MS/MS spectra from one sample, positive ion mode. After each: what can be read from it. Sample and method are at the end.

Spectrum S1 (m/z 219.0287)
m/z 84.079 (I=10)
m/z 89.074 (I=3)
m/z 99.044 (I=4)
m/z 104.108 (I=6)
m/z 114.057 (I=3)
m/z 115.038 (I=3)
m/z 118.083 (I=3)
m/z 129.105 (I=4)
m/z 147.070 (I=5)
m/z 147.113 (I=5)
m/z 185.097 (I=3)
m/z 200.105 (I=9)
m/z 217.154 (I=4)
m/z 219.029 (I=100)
Reads as inorganic or metal-containing ion. This scan alone may not settle the call. Confidence 0.68. RT 17 s.

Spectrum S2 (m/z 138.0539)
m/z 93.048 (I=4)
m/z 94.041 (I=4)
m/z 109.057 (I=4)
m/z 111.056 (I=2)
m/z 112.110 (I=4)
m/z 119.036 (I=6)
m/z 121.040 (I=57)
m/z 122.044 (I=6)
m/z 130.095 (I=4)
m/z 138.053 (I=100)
Ion formula probably C5H9NNaO2+. This ion alone may not settle the call. RT 18 s.

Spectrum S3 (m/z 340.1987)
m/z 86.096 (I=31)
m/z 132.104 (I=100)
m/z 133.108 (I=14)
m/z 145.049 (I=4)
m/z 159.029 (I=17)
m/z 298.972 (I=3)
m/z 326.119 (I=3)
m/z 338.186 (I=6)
Small ions: 86.096 C5H12N+. Commonly read as 86.096 (leucine or isoleucine immonium), though other structures fit. Candidate ion formulas, none certain: C14H30NO8+ 0.33. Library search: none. RT 26 s.

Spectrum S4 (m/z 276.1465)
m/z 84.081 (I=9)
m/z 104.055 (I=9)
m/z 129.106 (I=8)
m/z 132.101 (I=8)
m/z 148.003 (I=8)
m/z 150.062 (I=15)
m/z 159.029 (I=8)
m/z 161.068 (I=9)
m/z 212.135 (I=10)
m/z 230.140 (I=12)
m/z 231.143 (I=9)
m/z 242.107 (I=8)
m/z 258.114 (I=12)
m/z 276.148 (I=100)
Ion formula probably C12H22NO6+. This ion alone may not settle the call. RT 26 s.

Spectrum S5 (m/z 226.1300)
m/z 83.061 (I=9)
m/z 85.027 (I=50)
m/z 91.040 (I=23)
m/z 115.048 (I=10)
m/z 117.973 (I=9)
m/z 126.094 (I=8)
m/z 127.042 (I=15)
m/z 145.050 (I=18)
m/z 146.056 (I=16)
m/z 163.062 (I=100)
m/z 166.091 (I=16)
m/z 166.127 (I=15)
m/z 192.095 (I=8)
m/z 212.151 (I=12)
Likely formula C8H16O6 ([M+NH4]+, ion C8H20NO6+). Confidence 0.75. RT 30 s.
Peak assignments: 163.062: C6H11O5+ (C2H9NO lost); 145.050: C6H9O4+ (C2H11NO2 lost); 91.040: C3H7O3+
Ranked candidates for C8H16O6 [M+NH4]+: Eleutheroside C, CCOC1OC(CO)C(O)C(O)C1O (0.38); not listed (0.62)

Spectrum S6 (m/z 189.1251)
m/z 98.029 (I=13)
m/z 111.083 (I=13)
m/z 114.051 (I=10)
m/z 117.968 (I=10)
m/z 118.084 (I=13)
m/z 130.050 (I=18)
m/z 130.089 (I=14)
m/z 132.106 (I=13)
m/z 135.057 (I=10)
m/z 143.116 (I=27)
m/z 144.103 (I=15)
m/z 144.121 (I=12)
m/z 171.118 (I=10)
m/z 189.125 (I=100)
Composition C8H17N2O3+; not identified further. This scan alone may not settle the call. RT 30 s.

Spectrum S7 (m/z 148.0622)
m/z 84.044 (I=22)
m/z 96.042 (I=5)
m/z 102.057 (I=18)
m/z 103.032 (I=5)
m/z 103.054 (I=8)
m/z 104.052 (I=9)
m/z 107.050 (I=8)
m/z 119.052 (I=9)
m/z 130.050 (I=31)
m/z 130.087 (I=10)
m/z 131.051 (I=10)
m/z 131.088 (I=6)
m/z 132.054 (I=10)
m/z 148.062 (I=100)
Composition C5H10NO4+; not identified further. This scan alone may not settle the call. RT 33 s.

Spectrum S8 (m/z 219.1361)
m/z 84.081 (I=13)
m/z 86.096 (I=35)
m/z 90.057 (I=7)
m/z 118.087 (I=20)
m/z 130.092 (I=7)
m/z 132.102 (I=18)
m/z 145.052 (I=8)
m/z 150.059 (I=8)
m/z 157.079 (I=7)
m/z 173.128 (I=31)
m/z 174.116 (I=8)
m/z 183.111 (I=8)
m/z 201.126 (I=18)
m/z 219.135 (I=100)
Likely formula C9H18N2O4 ([M+H]+, ion C9H19N2O4+). Likely class: Carboxylic acids and derivatives. This scan alone may not settle the call. Confidence 0.80. RT 33 s.
Peak assignments: 219.135: precursor; 201.126: C9H17N2O3+ (H2O lost); 173.128: C8H17N2O2+ (CH2O2 lost); 132.102: C6H14NO2+ (C3H5NO2 lost); 118.087: C5H12NO2+; 90.057: C3H8NO2+; 86.096: C5H12N+; 84.081: C5H10N+

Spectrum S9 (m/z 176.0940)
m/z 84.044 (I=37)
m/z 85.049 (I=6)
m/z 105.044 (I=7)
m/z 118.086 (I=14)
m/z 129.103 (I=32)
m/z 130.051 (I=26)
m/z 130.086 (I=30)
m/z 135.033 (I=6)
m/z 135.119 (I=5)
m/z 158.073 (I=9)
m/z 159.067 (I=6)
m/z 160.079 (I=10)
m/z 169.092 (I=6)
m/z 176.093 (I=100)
Likely formula C7H13NO4 ([M+H]+, ion C7H14NO4+). RT 33 s.

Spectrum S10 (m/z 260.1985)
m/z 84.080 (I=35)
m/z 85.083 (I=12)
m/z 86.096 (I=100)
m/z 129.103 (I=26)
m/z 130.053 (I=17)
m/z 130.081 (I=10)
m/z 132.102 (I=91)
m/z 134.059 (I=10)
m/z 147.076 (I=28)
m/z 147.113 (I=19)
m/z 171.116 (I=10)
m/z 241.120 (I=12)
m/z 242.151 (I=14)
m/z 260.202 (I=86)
Likely formula C12H25N3O3 ([M+H]+, ion C12H26N3O3+). Likely class: Carboxylic acids and derivatives. Confidence 0.81. RT 34 s.
Peak assignments: 147.113: C6H15N2O2+; 147.076: C5H11N2O3+; 134.059: C3H8N3O3+; 132.102: C6H14NO2+; 129.103: C6H13N2O+; 86.096: C5H12N+; 84.080: C5H10N+

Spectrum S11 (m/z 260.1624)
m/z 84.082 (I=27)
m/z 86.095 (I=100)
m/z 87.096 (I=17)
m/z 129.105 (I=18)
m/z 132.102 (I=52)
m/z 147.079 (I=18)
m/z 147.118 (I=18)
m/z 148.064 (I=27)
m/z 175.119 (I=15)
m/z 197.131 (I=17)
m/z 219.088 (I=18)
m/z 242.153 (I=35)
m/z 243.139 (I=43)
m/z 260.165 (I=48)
Ion formula probably C11H22N3O4+. Likely class: Carboxylic acids and derivatives. Confidence 0.61. RT 38 s.
Peak assignments: 260.165: precursor; 242.153: C11H20N3O3+ (H2O lost); 197.131: C10H17N2O2+ (CH5NO2 lost); 132.102: C6H14NO2+; 86.095: C5H12N+; 84.082: C5H10N+

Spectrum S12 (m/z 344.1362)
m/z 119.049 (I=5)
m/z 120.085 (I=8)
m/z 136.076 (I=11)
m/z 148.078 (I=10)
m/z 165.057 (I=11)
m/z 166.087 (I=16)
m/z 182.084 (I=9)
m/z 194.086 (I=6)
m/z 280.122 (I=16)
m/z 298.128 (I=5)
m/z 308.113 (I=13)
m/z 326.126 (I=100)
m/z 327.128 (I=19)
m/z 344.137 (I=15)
Tentatively N-(1-deoxy-fructopyranos-1-yl)-tyrosine betaine, O=C(O)C(Cc1ccc(O)cc1)NCC1(O)OCC(O)C(O)C1O or a related isomer (C15H21NO8, [M+H]+). Likely class: Carboxylic acids and derivatives. Confidence 0.51. RT 39 s.
Peak assignments: 344.137: precursor; 326.126: C15H20NO7+ (H2O lost); 308.113: C15H18NO6+ (2 H2O lost); 298.128: C14H20NO6+ (CH2O2 lost); 280.122: C14H18NO5+ (CH2O2 + H2O lost); 182.084: C9H12NO3+; 166.087: C9H12NO2+; 165.057: C9H9O3+; 148.078: C9H10NO+; 136.076: C8H10NO+; 119.049: C8H7O+
Ranked candidates for C15H21NO8 [M+H]+: N-(1-deoxy-fructopyranos-1-yl)-tyrosine betaine, O=C(O)C(Cc1ccc(O)cc1)NCC1(O)OCC(O)C(O)C1O (0.25); N-Fructosyl tyrosine, O=C(O)C(Cc1ccc(O)cc1)NCC1(O)OC(CO)C(O)C1O (0.17); not listed (0.58)

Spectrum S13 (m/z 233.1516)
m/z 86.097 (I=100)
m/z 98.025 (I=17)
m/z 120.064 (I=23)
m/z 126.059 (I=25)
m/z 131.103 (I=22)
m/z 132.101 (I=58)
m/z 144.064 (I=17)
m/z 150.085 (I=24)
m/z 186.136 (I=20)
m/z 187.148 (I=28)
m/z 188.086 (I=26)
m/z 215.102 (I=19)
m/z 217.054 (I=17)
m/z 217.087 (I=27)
Mass differences fit CH2O2 to 187.148. Small ions: 86.097 C5H12N+. Commonly read as 86.097 (leucine or isoleucine immonium), though other structures fit. Candidate ion formulas, none certain: C10H21N2O4+ 0.40. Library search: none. RT 40 s.

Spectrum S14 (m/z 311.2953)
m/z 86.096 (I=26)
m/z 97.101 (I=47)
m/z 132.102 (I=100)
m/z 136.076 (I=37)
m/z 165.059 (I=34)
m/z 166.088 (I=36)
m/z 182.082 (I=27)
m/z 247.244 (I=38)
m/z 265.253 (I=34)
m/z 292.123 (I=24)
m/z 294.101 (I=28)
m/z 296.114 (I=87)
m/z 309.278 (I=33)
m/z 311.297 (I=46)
Mass differences fit C2H6O to 265.253. Small ions: 97.101 C7H13+, 86.096 C5H12N+. Commonly read as 86.096 (leucine or isoleucine immonium), though other structures fit. No confident formula. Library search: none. RT 40 s.

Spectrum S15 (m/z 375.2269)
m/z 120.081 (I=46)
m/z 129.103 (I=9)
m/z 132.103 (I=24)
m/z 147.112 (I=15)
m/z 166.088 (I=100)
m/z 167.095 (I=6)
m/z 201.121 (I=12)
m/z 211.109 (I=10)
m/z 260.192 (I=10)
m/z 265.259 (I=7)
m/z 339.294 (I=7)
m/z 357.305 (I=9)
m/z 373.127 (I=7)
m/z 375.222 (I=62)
Ion formula probably C16H31N4O6+. This scan alone may not settle the call. Confidence 0.67. RT 40 s.
Peak assignments: 375.222: precursor; 211.109: C10H15N2O3+; 167.095: C7H11N4O+; 166.088: C9H12NO2+; 147.112: C6H15N2O2+; 132.103: C6H14NO2+; 129.103: C6H13N2O+; 120.081: C8H10N+
Ranked candidates for C16H30N4O6 [M+H]+: aspartylisoleucyllysine, CCC(C)C(NC(=O)C(N)CC(=O)O)C(=O)NC(CCCCN)C(=O)O (0.13); aspartylleucyllysine, CC(C)CC(NC(=O)C(N)CC(=O)O)C(=O)NC(CCCCN)C(=O)O (0.05); not listed (0.82)

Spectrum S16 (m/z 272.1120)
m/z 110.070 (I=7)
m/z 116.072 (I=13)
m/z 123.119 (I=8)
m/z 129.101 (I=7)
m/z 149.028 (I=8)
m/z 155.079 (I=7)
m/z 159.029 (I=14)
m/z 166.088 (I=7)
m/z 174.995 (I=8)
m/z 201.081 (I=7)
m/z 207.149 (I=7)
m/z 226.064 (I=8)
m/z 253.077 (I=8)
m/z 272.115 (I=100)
Composition C10H19NNaO6+; not identified further. This ion alone may not settle the call. RT 45 s.

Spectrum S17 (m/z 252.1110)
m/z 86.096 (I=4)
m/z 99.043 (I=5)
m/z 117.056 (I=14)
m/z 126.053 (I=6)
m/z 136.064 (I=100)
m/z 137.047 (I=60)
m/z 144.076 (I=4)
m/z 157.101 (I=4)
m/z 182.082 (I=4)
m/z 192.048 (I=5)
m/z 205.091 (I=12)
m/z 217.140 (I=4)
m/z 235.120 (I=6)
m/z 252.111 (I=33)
[M+H]+ of C10H13N5O3; best candidate, uncertain: Deoxyadenosine, Nc1ncnc2c1ncn2C1CC(O)C(CO)O1. Confidence 0.51. RT 47 s.
Peak assignments: 252.111: precursor; 137.047: C5H5N4O+; 136.064: C5H6N5+; 117.056: C5H9O3+
Ranked candidates for C10H13N5O3 [M+H]+: Deoxyadenosine, Nc1ncnc2c1ncn2C1CC(O)C(CO)O1 (0.51); cordycepin, Nc1ncnc2c1ncn2C1OC(CO)CC1O (0.10); 5'-deoxyadenosine, CC1OC(n2cnc3c(N)ncnc32)C(O)C1O (0.07); not listed (0.32)

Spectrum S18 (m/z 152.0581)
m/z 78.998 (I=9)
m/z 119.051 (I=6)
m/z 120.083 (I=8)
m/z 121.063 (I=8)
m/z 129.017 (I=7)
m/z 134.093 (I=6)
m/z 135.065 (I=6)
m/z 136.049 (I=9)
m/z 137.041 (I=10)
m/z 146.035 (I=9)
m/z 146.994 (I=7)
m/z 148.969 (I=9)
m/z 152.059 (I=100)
Ion formula probably C5H6N5O+. This scan alone may not settle the call. RT 47 s.

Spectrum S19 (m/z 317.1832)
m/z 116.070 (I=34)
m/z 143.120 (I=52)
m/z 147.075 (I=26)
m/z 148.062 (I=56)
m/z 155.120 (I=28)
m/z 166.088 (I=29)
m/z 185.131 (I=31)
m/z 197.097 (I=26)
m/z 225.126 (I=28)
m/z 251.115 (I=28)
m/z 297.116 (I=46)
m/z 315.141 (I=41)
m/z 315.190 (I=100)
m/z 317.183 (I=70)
Small ions: 116.070 C5H10NO2+. No confident formula. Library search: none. RT 49 s.

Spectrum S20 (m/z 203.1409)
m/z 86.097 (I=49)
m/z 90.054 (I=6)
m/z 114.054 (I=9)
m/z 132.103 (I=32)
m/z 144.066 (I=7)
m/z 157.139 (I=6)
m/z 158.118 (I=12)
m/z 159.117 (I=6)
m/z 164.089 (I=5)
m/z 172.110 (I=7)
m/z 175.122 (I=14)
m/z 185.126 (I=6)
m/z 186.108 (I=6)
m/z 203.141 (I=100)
Likely formula C9H18N2O3 ([M+H]+, ion C9H19N2O3+). Likely class: Carboxylic acids and derivatives. Confidence 0.82. RT 49 s.
Peak assignments: 203.141: precursor; 158.118: C8H16NO2+ (CH3NO lost); 144.066: C6H10NO3+ (C3H9N lost); 132.103: C6H14NO2+ (C3H5NO lost); 114.054: C5H8NO2+ (C4H11NO lost); 90.054: C3H8NO2+; 86.097: C5H12N+
Ranked candidates for C9H18N2O3 [M+H]+: Ala-Ile, CCC(C)C(NC(=O)C(C)N)C(=O)O (0.09); Ala-Leu, CC(C)CC(NC(=O)C(C)N)C(=O)O (0.08); not listed (0.83)

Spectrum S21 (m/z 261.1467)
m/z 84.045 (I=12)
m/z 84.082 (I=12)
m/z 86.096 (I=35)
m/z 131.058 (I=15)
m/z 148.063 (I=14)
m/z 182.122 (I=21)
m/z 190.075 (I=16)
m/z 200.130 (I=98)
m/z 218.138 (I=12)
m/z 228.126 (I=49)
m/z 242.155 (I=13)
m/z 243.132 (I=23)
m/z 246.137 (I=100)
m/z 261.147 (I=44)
Likely formula C11H20N2O5 ([M+H]+, ion C11H21N2O5+). RT 53 s.

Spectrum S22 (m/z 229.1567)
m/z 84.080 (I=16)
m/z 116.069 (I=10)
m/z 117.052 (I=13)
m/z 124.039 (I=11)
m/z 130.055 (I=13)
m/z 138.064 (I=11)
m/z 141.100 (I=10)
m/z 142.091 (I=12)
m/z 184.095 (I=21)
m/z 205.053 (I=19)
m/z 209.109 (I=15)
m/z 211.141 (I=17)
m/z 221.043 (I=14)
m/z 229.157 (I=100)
Ion formula probably C11H21N2O3+. This spectrum alone may not be enough to confirm it. RT 59 s.

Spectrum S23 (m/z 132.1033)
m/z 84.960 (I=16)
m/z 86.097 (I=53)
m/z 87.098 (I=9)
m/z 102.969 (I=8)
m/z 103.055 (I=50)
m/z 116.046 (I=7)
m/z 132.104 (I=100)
Composition C6H14NO2+; not identified further. This scan alone may not settle the call. RT 60 s.

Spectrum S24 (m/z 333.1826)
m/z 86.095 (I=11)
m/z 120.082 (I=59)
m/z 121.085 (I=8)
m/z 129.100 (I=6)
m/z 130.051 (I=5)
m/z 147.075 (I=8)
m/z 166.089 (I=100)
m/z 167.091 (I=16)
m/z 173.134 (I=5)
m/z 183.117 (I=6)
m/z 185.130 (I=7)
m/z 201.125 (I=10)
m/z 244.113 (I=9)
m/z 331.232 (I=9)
Likely formula C18H24N2O4 ([M+H]+, ion C18H25N2O4+). This scan alone may not settle the call. Confidence 0.76. RT 61 s.
Peak assignments: 244.113: C18H14N+ (H11NO4 lost); 201.125: C9H17N2O3+; 185.130: C9H17N2O2+; 183.117: C14H15+; 173.134: C13H17+; 166.089: C9H12NO2+; 130.051: C5H8NO3+; 120.082: C8H10N+

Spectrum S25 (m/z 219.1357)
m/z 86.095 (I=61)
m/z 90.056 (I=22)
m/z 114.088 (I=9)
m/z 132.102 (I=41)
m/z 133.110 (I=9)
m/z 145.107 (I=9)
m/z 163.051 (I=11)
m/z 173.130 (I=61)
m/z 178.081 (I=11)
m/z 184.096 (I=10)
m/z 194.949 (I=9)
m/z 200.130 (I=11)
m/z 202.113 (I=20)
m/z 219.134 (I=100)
Likely formula C9H18N2O4 ([M+H]+, ion C9H19N2O4+). RT 61 s.

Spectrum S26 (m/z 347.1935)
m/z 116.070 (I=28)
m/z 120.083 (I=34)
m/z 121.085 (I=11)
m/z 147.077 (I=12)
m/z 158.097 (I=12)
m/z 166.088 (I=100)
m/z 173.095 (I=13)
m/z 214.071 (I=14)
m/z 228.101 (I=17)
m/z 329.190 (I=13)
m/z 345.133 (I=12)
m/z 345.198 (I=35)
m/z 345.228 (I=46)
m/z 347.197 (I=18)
Ion formula probably C14H27N4O6+. This scan alone may not settle the call. Confidence 0.71. RT 62 s.
Peak assignments: 347.197: precursor; 228.101: C9H14N3O4+; 166.088: C9H12NO2+; 158.097: C11H12N+; 147.077: C5H11N2O3+; 120.083: C8H10N+; 116.070: C5H10NO2+

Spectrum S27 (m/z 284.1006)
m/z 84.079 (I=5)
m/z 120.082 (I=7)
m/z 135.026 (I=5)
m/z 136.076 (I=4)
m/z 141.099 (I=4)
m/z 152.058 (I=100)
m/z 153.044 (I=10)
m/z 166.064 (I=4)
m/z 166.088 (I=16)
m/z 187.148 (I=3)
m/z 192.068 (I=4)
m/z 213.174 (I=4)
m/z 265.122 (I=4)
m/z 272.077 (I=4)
Likely formula C10H13N5O5 ([M+H]+, ion C10H14N5O5+). Confidence 0.88. RT 63 s.
Peak assignments: 152.058: C5H6N5O+; 120.082: C8H10N+

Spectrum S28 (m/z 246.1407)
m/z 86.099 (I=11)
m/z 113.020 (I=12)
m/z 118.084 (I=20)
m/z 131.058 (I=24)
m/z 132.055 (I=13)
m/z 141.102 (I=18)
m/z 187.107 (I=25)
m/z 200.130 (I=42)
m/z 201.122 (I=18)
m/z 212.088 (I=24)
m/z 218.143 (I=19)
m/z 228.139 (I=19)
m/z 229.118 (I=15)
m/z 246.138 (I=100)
Small ions: 86.099 C5H12N+. Commonly read as 86.099 (leucine or isoleucine immonium), though other structures fit. No confident formula. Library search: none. RT 64 s.

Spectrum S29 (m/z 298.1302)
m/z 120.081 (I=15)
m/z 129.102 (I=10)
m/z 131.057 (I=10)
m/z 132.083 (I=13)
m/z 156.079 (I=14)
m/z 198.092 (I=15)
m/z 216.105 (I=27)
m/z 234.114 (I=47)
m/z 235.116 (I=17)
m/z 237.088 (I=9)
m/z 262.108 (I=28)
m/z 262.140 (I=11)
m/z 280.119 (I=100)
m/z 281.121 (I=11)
Likely formula C14H19NO6 ([M+H]+, ion C14H20NO6+). Likely class: Carboxylic acids and derivatives. Confidence 0.90. RT 65 s.
Peak assignments: 280.119: C14H18NO5+ (H2O lost); 262.108: C14H16NO4+ (2 H2O lost); 234.114: C13H16NO3+ (CH2O2 + H2O lost); 216.105: C13H14NO2+ (CH6O4 lost); 198.092: C13H12NO+; 132.083: C9H10N+; 120.081: C8H10N+
Ranked candidates for C14H19NO6 [M+H]+: O=C(O)C(Cc1ccccc1)NCC1(O)OCC(O)C1O (0.24); O=C(O)C(Cc1ccccc1)NCC(=O)C(O)C(O)CO (0.19); not listed (0.57)

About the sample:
Sample origin: Mus musculus
Instrument: maXis
Health: obese, CD8KO
Genotype: Cd8a knockout
Method: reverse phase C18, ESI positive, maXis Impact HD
Treatment: normal chow diet
Time: 11 months
Extract: ethanol-water (9:1)
Material: feces
Antibiotics: none
Strain: C57Bl/6
Dataset: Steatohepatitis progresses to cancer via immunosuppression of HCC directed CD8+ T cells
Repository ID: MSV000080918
